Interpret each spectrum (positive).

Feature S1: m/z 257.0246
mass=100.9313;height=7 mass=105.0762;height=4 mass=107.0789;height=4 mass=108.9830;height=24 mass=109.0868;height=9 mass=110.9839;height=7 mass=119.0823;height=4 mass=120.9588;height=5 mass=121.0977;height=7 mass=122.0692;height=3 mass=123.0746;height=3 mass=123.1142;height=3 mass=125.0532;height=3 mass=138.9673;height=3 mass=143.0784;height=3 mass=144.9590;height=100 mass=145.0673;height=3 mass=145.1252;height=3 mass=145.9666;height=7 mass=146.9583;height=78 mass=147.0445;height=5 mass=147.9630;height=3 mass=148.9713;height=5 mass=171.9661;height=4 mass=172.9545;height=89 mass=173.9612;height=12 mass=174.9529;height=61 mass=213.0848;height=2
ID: Likely inorganic or metal-containing ion. Observed at 1960 s.

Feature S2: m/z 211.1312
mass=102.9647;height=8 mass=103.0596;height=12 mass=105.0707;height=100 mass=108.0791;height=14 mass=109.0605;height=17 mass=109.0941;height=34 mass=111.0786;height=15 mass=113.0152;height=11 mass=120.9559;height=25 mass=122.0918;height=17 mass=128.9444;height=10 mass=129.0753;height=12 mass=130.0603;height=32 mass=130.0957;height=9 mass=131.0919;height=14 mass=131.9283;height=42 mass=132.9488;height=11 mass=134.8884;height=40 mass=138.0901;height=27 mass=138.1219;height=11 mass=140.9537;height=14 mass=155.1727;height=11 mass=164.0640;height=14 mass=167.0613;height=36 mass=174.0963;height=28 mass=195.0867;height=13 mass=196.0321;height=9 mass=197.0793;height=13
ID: No confident formula. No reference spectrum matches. Observed at 1963 s.

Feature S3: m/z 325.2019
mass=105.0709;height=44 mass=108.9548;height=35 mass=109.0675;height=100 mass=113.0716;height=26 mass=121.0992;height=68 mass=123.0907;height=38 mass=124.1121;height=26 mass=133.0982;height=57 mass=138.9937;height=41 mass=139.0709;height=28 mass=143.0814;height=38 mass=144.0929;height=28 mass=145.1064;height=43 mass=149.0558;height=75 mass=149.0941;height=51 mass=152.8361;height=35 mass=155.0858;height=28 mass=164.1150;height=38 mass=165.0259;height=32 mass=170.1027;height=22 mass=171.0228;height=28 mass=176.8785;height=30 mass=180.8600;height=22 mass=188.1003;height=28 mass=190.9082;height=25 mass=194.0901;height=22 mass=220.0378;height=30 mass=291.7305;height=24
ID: Fragments with one fitting formula: 124.1121 C8H14N+, 113.0716 C5H9N2O+. No confident formula. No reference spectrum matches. Observed at 1974 s.

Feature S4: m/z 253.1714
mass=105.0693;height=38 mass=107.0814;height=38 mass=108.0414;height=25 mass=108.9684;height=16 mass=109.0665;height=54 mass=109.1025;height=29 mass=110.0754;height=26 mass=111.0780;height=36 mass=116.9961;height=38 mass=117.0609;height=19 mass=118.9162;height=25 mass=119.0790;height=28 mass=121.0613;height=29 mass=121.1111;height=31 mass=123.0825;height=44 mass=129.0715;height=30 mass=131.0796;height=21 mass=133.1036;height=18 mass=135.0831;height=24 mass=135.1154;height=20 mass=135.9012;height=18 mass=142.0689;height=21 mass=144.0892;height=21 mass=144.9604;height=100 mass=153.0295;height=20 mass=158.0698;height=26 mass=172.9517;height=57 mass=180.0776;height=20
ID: Fragments with one fitting formula: 105.0693 C8H9+. No confident formula. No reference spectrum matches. Observed at 1969 s.

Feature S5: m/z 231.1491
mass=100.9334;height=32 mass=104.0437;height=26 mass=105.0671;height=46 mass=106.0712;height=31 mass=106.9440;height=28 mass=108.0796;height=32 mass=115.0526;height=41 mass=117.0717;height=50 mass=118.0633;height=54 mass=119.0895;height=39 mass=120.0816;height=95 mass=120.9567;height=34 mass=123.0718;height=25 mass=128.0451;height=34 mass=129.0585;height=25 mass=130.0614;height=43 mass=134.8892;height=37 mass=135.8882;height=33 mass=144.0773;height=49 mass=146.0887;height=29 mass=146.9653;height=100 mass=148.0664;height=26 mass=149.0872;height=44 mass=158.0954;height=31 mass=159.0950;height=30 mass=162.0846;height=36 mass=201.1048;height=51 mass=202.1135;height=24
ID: Fragments with one fitting formula: 120.0816 C8H10N+. Commonly read as 120.0816 (phenylalanine immonium), though other structures fit. No confident formula. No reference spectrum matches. Observed at 1978 s.

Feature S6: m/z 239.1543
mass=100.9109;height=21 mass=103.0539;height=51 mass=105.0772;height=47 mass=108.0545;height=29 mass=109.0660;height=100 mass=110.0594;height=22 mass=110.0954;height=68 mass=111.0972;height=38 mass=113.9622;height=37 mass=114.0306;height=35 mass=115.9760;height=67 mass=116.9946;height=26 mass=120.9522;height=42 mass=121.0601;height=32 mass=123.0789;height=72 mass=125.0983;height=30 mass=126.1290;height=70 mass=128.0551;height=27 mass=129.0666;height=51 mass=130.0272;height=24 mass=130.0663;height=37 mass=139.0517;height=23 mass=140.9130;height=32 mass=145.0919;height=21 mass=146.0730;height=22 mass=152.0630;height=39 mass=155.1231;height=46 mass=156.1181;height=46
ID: Best ion formula, uncertain: C16H19N2+. Some main peaks are unassigned, so the spectrum may be mixed. Observed at 1980 s.

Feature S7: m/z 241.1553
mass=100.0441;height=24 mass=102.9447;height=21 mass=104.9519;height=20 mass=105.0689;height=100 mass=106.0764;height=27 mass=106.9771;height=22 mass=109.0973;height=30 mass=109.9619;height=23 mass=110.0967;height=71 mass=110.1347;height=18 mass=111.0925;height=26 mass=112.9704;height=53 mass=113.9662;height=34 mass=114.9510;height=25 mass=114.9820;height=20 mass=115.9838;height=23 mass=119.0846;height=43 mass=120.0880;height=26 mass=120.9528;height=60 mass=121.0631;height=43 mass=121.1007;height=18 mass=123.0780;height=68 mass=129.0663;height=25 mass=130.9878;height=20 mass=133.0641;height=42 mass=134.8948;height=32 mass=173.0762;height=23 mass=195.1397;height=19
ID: Best ion formula, uncertain: C12H21N2O3+. A better scan would help confirm this. Some main peaks are unassigned, so the spectrum may be mixed. Observed at 1981 s.

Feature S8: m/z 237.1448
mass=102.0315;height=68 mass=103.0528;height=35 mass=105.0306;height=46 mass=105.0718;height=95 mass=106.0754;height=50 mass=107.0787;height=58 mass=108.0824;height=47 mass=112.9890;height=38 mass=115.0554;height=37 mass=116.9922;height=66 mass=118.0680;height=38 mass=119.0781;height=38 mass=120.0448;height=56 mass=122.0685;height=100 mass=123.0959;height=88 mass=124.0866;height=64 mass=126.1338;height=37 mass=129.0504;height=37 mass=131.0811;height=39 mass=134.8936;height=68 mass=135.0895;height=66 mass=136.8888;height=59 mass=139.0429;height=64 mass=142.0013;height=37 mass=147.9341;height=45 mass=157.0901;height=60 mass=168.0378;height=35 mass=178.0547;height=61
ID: Fragments with one fitting formula: 131.0811 C5H11N2O2+, 124.0866 C6H10N3+. No confident formula. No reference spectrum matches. Observed at 1965 s.

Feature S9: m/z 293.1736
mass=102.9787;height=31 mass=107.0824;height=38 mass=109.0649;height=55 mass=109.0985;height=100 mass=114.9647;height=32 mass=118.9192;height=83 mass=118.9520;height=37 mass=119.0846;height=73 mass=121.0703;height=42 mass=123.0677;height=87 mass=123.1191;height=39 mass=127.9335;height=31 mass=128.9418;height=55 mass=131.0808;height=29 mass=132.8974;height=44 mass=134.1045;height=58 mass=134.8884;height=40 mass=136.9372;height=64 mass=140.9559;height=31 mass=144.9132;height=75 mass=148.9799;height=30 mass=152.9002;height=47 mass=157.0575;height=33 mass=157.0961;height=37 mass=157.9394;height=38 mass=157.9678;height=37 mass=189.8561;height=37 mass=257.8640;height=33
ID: Fragments with one fitting formula: 131.0808 C5H11N2O2+, 109.0649 C7H9O+. No confident formula. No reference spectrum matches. Observed at 1954 s.

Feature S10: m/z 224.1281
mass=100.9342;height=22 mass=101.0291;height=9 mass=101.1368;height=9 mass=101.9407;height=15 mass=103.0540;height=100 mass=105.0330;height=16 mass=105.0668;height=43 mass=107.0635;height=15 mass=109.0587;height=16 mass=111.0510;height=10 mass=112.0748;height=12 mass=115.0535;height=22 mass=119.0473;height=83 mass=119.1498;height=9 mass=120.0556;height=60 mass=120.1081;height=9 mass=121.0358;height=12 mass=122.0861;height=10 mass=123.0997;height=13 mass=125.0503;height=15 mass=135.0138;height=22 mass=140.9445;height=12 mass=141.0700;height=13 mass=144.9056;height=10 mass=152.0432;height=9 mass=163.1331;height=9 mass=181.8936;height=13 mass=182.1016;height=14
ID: Composition C12H18NO3+; not identified further. Some main peaks are unassigned, so the spectrum may be mixed. Observed at 1968 s.

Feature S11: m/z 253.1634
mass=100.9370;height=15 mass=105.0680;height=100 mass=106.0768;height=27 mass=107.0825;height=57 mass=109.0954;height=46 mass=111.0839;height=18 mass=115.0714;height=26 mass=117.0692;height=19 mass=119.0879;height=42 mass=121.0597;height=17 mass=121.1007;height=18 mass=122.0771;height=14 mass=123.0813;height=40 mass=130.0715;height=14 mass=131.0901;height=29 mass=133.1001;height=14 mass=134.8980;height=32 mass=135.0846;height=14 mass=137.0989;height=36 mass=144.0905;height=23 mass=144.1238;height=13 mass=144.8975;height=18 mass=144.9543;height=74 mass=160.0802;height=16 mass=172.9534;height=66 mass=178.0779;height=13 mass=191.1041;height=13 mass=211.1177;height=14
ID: Mass differences fit C3H6 to 211.1177. Fragments with one fitting formula: 144.1238 C5H14N5+, 121.1007 C9H13+. No confident formula. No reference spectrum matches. Observed at 1961 s.

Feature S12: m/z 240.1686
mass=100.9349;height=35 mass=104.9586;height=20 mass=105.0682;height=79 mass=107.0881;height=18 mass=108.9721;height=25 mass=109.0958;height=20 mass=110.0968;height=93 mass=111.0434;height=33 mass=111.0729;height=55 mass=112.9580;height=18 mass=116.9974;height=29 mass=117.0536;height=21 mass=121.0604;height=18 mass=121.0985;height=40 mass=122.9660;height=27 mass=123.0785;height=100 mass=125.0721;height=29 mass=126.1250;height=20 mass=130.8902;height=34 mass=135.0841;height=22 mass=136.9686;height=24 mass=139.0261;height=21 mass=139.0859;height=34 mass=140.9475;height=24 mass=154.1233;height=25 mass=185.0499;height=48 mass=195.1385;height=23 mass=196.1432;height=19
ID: No confident formula. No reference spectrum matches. Observed at 1957 s.

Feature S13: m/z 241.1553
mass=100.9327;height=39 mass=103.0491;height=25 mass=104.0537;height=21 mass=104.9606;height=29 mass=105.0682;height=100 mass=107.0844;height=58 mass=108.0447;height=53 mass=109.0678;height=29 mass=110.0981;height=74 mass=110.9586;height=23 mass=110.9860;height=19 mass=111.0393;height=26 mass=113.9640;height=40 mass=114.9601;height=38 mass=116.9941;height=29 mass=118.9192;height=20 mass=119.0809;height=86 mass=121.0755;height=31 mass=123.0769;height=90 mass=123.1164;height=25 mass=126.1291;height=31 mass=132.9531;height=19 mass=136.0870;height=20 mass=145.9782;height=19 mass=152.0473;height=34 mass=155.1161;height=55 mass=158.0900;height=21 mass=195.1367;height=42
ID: Best ion formula, uncertain: C12H21N2O3+. A better scan would help confirm this. Some main peaks are unassigned, so the spectrum may be mixed. Observed at 1956 s.

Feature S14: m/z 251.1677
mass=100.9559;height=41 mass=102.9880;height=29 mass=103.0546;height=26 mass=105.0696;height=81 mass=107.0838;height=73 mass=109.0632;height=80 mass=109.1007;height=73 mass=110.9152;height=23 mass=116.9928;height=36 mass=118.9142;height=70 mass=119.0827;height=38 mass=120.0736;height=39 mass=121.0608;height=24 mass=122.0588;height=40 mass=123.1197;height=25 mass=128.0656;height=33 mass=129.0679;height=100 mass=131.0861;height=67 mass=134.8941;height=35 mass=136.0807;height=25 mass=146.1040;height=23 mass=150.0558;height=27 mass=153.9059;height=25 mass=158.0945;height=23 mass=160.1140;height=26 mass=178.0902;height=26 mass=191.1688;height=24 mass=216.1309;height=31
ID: Mass differences fit H2O + NH3 to 216.1309. No confident formula. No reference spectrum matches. Observed at 1972 s.

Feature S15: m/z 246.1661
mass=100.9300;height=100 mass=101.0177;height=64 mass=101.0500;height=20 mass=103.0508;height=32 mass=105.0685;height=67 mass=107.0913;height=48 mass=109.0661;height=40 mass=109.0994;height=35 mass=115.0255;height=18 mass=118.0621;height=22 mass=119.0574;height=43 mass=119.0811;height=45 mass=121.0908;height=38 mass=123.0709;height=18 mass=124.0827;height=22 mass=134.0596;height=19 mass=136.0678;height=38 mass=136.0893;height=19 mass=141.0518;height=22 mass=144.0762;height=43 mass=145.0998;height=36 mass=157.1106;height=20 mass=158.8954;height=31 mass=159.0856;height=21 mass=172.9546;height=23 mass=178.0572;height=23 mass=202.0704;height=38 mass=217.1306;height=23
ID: No confident formula. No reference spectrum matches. Observed at 1973 s.

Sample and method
Listed for the study as a whole: rat, mouse
Instrument: 6530 QTOF/MS
Preparation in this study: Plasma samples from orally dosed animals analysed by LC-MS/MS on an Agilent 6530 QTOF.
Material: plasma
Title: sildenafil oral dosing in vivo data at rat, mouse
Tags: sildenafil, in vivo, oral dosing, rat, mouse
Repository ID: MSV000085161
